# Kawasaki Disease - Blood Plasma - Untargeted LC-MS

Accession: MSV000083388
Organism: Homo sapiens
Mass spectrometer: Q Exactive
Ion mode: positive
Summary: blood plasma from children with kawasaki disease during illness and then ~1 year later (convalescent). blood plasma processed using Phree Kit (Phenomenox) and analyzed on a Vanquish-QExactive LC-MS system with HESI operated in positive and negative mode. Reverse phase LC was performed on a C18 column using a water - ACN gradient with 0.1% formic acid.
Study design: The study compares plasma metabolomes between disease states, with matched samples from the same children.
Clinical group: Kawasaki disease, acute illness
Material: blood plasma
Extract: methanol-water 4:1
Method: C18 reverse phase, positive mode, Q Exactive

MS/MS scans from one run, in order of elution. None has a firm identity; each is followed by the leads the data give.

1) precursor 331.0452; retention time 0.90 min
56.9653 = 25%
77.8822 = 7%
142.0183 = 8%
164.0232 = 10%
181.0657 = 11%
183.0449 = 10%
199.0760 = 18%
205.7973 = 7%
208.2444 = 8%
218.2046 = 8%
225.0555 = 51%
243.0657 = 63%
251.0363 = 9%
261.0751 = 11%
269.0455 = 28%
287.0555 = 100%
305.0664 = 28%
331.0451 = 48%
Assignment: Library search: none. Tentative formulas, best first: C16H11O8+ (score 0.89, explains 55%). If C16H11O8+: fragment formulas: 287.0555 C15H11O6+, 269.0455 C15H9O5+, 243.0657 C14H11O4+, 225.0555 C14H9O3+, 199.0760 C13H11O2+, 183.0449 C12H7O2+, 181.0657 C13H9O+. Neutral losses: CO2 to 287.0555.

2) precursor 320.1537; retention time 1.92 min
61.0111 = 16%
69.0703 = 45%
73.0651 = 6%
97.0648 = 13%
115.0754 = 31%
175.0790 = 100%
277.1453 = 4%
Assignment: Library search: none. Tentative formulas, best first: C14H26NO5S+ (score 0.82, explains 94%). Top candidate: [M+H]+ of C14H25NO5S. If C14H26NO5S+: main product ions: 175.0790 C8H15O2S+, 115.0754 C6H11O2+, 97.0648 C6H9O+, 73.0651 C4H9O+, 69.0703 C5H9+, 61.0111 C2H5S+.

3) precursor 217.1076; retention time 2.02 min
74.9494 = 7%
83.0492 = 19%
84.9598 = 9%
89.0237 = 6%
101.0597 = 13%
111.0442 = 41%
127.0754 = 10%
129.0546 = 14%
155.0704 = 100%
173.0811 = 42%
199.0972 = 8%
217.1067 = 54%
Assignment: [M+H]+ of C10H16O5; best candidate, uncertain: Lactone G (AA-DEG), O=C1CCCCC(=O)OCCOCCO1. Estimated probability 0.61.
Possible structures for C10H16O5 [M+H]+ (probability): Lactone G (AA-DEG), O=C1CCCCC(=O)OCCOCCO1: 0.61; something else: 0.39
Peaks: 83.0492: C5H7O+; 89.0237: C3H5O3+; 101.0597: C5H9O2+; 111.0442: C6H7O2+; 127.0754: C7H11O2+ loss of C3H6O3; 129.0546: C6H9O3+ loss of C4H8O2; 155.0704: C8H11O3+ loss of C2H6O2; 173.0811: C8H13O4+ loss of C2H4O; 199.0972: C10H15O4+ loss of H2O; 217.1067: C10H17O5+ precursor

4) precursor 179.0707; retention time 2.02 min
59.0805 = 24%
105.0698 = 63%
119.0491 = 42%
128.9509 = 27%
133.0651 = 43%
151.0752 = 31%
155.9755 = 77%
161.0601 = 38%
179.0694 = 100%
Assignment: Composition C10H11O3+; not identified further. Possibly formed in the source. Estimated probability 1.00.
Peaks: 105.0698: C8H9+ loss of C2H2O3; 119.0491: C8H7O+ loss of C2H4O2; 133.0651: C9H9O+ loss of CH2O2; 151.0752: C9H11O2+ loss of CO; 161.0601: C10H9O2+ loss of H2O; 179.0694: C10H11O3+ precursor

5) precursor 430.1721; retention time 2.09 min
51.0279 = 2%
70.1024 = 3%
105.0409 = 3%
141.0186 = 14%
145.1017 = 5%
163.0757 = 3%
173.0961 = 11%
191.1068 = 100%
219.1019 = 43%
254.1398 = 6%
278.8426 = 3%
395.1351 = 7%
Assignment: [M+NH4]+ of C19H24O10; a weak lead is CC(Cc1ccc(C(C)C(=O)OC2OC(C(=O)O)C(O)C(O)C2O)cc1)C(=O)O or something close to it. Estimated probability 0.50.
Possible structures for C19H24O10 [M+NH4]+ (probability): CC(Cc1ccc(C(C)C(=O)OC2OC(C(=O)O)C(O)C(O)C2O)cc1)C(=O)O: 0.35; CC(Cc1ccc(C(C)C(=O)O)cc1)C(=O)OC1OC(C(=O)O)C(O)C(O)C1O (in silico): 0.04; something else: 0.61
Peaks: 141.0186: C6H5O4+; 145.1017: C11H13+; 173.0961: C12H13O+; 191.1068: C12H15O2+; 219.1019: C13H15O3+; 254.1398: C13H20NO4+; 395.1351: C19H23O9+ loss of H2O + NH3

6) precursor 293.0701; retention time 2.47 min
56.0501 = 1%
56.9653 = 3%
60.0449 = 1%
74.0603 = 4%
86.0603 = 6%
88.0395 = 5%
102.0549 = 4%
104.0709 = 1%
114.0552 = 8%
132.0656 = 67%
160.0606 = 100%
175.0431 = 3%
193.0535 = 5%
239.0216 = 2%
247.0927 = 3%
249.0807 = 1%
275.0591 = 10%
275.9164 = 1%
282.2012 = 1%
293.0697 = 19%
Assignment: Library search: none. No confident formula. Low-mass fragments fit 114.0552 C5H8NO2+, 88.0395 C3H6NO2+, 86.0603 C4H8NO+.

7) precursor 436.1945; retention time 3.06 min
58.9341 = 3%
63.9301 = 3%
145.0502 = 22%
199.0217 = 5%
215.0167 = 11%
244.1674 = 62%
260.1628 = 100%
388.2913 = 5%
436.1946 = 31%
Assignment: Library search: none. Tentative formulas, best first: C20H31NNaO8+ (score 0.27, explains 83%). Neutral losses: C6H8O6 to 260.1628.

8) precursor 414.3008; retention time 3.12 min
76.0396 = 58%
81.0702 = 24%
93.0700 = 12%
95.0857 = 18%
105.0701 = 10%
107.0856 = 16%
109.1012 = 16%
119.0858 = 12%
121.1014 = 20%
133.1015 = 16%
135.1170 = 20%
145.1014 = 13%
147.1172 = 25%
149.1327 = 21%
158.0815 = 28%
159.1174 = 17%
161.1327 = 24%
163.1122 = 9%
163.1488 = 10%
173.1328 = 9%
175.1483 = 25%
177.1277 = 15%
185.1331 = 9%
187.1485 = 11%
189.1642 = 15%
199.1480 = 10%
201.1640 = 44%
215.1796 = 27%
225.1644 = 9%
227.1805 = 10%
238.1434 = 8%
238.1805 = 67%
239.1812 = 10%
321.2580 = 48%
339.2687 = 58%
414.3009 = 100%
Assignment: [M+H-2H2O]+ of C26H43NO5, probably Glycoursodeoxycholic acid, CC(CCC(=O)NCC(=O)O)C1CCC2C3C(O)CC4CC(O)CCC4(C)C3CCC12C. Estimated probability 0.82.
Possible structures for C26H43NO5 [M+H-2H2O]+ (probability): Glycoursodeoxycholic acid, CC(CCC(=O)NCC(=O)O)C1CCC2C3C(O)CC4CC(O)CCC4(C)C3CCC12C: 0.82; glycodeoxycholic acid, CC(CCC(=O)NCC(=O)O)C1CCC2C3CCC4CC(O)CCC4(C)C3CC(O)C12C: 0.03; Glycohyodeoxycholic acid, CC(CCC(=O)NCC(=O)O)C1CCC2C3CC(O)C4CC(O)CCC4(C)C3CCC12C: 0.03; something else: 0.12
Peaks: 76.0396: C2H6NO2+; 81.0702: C6H9+; 93.0700: C7H9+; 95.0857: C7H11+; 105.0701: C8H9+; 107.0856: C8H11+; 109.1012: C8H13+; 119.0858: C9H11+; 121.1014: C9H13+; 133.1015: C10H13+; 135.1170: C10H15+; 145.1014: C11H13+; 147.1172: C11H15+; 149.1327: C11H17+; 158.0815: C7H12NO3+ from *C(C)CCC(=O)NCC(=O)O; 159.1174: C12H15+; 161.1327: C12H17+; 163.1122: C11H15O+; 163.1488: C12H19+; 173.1328: C13H17+; 175.1483: C13H19+; 177.1277: C12H17O+; 185.1331: C14H17+; 187.1485: C14H19+; 189.1642: C14H21+; 199.1480: C15H19+; 201.1640: C15H21+; 215.1796: C16H23+; 225.1644: C17H21+; 227.1805: C17H23+; 238.1434: C13H20NO3+; 238.1805: C14H24NO2+; 321.2580: C24H33+ loss of C2H7NO3; 339.2687: C24H35O+ loss of C2H5NO2; 414.3009: C26H40NO3+ precursor

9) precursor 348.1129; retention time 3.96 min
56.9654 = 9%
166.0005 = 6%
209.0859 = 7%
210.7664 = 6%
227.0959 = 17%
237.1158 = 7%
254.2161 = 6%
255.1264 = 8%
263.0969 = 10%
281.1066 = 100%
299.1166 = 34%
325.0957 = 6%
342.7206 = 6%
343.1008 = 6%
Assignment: Likely metal adduct ion. Estimated probability 0.60.

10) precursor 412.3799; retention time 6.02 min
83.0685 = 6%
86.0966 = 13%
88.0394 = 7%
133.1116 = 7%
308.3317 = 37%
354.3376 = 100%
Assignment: Likely formula C25H49NO3 ([M+H]+, ion C25H50NO3+). Estimated probability 0.77.
Peaks: 86.0966: C5H12N+; 88.0394: C3H6NO2+; 308.3317: C21H42N+; 354.3376: C22H44NO2+ loss of C3H6O
